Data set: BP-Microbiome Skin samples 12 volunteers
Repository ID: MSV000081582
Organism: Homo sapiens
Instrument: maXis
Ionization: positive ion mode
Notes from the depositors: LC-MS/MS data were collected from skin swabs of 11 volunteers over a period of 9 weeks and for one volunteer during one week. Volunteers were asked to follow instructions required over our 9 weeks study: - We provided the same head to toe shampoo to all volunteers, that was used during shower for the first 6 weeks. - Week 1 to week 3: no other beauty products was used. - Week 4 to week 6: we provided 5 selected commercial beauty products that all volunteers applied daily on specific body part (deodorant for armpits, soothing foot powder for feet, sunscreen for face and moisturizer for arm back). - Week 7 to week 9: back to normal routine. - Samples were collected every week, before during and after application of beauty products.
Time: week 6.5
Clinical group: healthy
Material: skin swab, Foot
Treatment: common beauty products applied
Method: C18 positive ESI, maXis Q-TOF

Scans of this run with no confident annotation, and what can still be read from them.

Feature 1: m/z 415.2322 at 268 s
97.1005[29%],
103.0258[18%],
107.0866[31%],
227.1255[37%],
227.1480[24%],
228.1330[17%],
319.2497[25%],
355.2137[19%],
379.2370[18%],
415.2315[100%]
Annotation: Tentative composition C21H35O8+. Another ion of the same compound would help confirm this.

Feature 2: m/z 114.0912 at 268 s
86.0968[17%] <C5H12N+ (loss of CO)>,
96.9614[17%],
114.0903[100%] <precursor>
Annotation: Ion formula C6H12NO+; adduct and structure open. A better scan would help confirm this.
Chance of each structure: N-Formylpiperidine, O=CN1CCCCC1 as [M+H]+ 0.35; 1-methylpyrrolidin-1-ium-1-carbaldehyde, C[N+]1(C=O)CCCC1 as [M]+ 0.20; 3-(2-methylpropyl)aziridin-2-one, CC(C)CC1NC1=O as [M+H]+ 0.05; none of these 0.40

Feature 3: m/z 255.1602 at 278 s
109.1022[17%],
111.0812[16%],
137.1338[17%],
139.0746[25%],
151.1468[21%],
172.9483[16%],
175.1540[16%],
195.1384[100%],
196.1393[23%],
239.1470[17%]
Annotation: Tentative composition C14H23O4+. A better scan would help confirm this.
